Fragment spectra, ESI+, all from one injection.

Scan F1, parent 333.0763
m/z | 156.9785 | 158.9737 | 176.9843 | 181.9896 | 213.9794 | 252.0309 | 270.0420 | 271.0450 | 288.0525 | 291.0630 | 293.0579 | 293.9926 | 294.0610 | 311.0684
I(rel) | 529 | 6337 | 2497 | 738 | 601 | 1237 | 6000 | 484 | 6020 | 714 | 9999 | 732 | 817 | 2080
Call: Tentative composition C20H13O5+. A better scan would help confirm this. Much of the strong signal is not assigned to this ion. Retention time: 4.9 min.

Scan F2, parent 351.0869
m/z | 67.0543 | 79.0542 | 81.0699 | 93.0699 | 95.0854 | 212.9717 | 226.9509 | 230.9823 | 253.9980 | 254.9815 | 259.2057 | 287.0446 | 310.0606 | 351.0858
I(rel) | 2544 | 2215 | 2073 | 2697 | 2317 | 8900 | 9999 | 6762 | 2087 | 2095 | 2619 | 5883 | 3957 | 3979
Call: Reads as iron adduct ion (FeC14H24O5Na+). Retention time: 4.9 min.

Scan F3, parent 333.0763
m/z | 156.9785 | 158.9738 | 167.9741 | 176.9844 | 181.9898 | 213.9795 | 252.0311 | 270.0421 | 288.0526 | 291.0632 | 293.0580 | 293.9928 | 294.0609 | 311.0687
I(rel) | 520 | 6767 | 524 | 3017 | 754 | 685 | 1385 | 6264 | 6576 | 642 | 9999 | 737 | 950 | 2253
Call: Tentative composition C20H13O5+. A better scan would help confirm this. Much of the strong signal is not assigned to this ion. Retention time: 4.9 min.

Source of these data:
Mass spectrometer: Q Exactive
Method: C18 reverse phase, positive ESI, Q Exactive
Material: altertoxin II
Extract: ethyl acetate
Run type: standard
Title: Chemical and Genetic Fungal Diversity
